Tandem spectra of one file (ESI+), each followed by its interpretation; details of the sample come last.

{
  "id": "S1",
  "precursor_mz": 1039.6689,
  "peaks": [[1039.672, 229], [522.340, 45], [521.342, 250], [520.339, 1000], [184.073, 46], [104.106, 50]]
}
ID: Composition C52H101N2O14P2+; not identified further. This ion alone may not settle the call. Some main peaks are unassigned, so the spectrum may be mixed. It comes off at 6.4 min.

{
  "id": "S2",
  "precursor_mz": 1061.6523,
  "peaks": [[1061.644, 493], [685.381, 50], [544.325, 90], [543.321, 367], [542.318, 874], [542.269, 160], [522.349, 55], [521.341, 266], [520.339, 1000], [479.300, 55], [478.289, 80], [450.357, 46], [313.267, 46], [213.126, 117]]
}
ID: Ion formula probably C52H100N2NaO14P2+. A better scan would help confirm this. Some main peaks are unassigned, so the spectrum may be mixed. It comes off at 6.5 min.

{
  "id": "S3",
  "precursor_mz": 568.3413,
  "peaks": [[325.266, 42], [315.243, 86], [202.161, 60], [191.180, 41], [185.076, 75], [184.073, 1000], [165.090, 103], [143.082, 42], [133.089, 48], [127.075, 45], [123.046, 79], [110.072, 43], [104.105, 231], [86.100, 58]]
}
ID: Tentatively the lipid LPC 22:6 (C30H50NO7P, [M+H]+). A better scan would help confirm this. It comes off at 6.5 min.
Peaks:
  127.075 C7H11O2+
  165.090 C10H13O2+
  184.073 C5H15NO4P+
  191.180 C14H23+

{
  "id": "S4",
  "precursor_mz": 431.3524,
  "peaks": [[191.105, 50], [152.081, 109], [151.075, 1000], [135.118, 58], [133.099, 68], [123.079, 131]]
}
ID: Tentative formulas, best first: C28H47O3+ (score 0.19, explains 28%). It comes off at 6.5 min.

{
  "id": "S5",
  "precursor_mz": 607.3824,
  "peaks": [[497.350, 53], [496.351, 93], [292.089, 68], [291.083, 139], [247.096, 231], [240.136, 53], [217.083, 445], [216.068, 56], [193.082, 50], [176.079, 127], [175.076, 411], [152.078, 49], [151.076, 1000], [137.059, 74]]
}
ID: Ion formula probably C34H55O9+. A better scan would help confirm this. It comes off at 6.5 min.

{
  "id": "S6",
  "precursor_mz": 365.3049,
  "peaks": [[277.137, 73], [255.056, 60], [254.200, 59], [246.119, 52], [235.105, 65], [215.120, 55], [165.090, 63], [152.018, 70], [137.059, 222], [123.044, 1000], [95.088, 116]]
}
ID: Ion formula probably C23H41O3+. It comes off at 6.5 min.
Chance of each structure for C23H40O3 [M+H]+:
  Hansfordiol A, CC(O)CCCCCCCCCCCCCCCc1cc(O)cc(O)c1: 0.11
  5-[(2R)-2-hydroxyheptadecyl]benzene-1,3-diol, CCCCCCCCCCCCCCCC(O)Cc1cc(O)cc(O)c1: 0.04
  5-[(12S)-12-hydroxyheptadecyl]benzene-1,3-diol, CCCCCC(O)CCCCCCCCCCCc1cc(O)cc(O)c1: 0.03
  Hansfordiol C, CCC(O)CCCCCCCCCCCCCCc1cc(O)cc(O)c1: 0.03
  not listed: 0.79
Peaks:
  123.044 C7H7O2+
  137.059 C8H9O2+
  165.090 C10H13O2+

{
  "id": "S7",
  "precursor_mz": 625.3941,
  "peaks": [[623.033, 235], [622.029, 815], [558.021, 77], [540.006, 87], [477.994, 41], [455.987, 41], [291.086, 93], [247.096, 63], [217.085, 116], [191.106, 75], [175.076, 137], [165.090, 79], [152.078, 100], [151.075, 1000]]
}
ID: Likely formula C34H56O10 ([M+H]+, ion C34H57O10+). It comes off at 6.5 min.

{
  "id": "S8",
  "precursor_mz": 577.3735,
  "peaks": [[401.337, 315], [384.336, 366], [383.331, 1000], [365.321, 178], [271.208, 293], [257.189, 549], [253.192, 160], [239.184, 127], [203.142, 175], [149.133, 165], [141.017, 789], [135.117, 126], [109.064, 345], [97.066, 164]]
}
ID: Likely formula C33H52O8 ([M+H]+, ion C33H53O8+). It comes off at 6.5 min.
Peaks:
  109.064 C7H9O+
  135.117 C10H15+
  141.017 C6H5O4+
  203.142 C14H19O+
  257.189 C18H25O+
  365.321 C27H41+
  383.331 C27H43O+

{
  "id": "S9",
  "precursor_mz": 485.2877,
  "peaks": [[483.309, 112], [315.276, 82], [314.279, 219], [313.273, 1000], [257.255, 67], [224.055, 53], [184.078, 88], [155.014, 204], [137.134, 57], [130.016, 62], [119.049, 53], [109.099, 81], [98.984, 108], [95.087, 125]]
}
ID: Probably LPG 16:0, C22H45O9P, as [M+H]+. It comes off at 6.6 min.
Peaks:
  98.984 H4O4P+
  119.049 C8H7O+
  313.273 C19H37O3+

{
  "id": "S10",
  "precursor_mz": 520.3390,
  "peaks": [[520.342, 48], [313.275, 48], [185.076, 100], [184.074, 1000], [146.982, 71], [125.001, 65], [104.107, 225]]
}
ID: Tentatively the lipid LPC 18:2 (C26H50NO7P, [M+H]+). It comes off at 6.6 min.
Peaks:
  104.107 C5H14NO+
  184.074 C5H15NO4P+
  520.342 precursor

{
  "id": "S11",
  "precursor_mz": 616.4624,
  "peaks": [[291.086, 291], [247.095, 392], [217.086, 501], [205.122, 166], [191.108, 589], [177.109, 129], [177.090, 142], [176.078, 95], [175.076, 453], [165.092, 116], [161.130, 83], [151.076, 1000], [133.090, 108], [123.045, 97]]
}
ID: [M+NH4]+ of C30H62O11; a weak lead is CCCCCCCCCCOCCOCCOCCOCCOCCOCCOCCOCCOCCOCCO or something close to it. A better scan would help confirm this. It comes off at 6.6 min.
Chance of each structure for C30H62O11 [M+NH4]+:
  CCCCCCCCCCOCCOCCOCCOCCOCCOCCOCCOCCOCCOCCO: 0.62
  not listed: 0.38
Peaks:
  123.045 C7H7O2+
  151.076 C9H11O2+
  177.090 C11H13O2+
  205.122 C13H17O2+
  217.086 C13H13O3+
  247.095 C14H15O4+

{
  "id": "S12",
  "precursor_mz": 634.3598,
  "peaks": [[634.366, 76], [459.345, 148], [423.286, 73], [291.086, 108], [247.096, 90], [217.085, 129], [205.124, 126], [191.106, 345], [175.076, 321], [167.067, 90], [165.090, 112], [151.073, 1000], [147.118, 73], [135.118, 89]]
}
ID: Likely formula C34H48O10 ([M+NH4]+, ion C34H52NO10+). It comes off at 6.6 min.
Peaks:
  135.118 C10H15+
  165.090 C10H13O2+
  175.076 C11H11O2+
  191.106 C12H15O2+
  217.085 C13H13O3+
  247.096 C14H15O4+
  291.086 C15H15O6+
  459.345 C29H47O4+

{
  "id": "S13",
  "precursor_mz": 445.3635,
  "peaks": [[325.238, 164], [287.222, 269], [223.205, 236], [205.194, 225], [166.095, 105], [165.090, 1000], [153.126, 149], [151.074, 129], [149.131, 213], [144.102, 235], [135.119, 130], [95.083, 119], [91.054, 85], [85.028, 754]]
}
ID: Tentative formulas, best first: C24H49N2O5+ (score 0.30, explains 54%). Fragments with one fitting formula: 91.054 C7H7+, 85.028 C4H5O2+. It comes off at 6.7 min.

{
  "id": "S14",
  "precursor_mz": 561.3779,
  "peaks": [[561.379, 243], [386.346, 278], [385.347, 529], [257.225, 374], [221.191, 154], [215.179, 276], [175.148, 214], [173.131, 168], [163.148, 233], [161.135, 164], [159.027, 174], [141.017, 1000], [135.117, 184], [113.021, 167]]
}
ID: Ion formula probably C33H53O7+. It comes off at 6.7 min.
Peaks:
  135.117 C10H15+
  141.017 C6H5O4+
  163.148 C12H19+
  175.148 C13H19+
  215.179 C16H23+
  257.225 C19H29+
  385.347 C27H45O+
  561.379 precursor

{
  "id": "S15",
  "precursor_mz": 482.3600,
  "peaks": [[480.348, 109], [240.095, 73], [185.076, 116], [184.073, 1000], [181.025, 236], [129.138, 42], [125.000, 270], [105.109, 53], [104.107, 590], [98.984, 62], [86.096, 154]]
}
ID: Probably LPC O-16:0, C24H52NO6P, as [M+H]+. It comes off at 6.8 min.
Peaks:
  86.096 C5H12N+
  98.984 H4O4P+
  104.107 C5H14NO+
  125.000 C2H6O4P+
  184.073 C5H15NO4P+

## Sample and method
Source: Mus musculus
Acquired on: maXis
Preparation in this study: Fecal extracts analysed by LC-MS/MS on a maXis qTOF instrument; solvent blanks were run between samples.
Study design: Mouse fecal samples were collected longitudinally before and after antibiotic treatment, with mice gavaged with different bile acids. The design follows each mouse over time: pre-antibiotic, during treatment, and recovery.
Material: feces
Treatment: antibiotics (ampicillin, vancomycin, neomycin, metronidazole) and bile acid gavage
Method: maXis qTOF, LC-MS/MS
Time: 24 hours
Study: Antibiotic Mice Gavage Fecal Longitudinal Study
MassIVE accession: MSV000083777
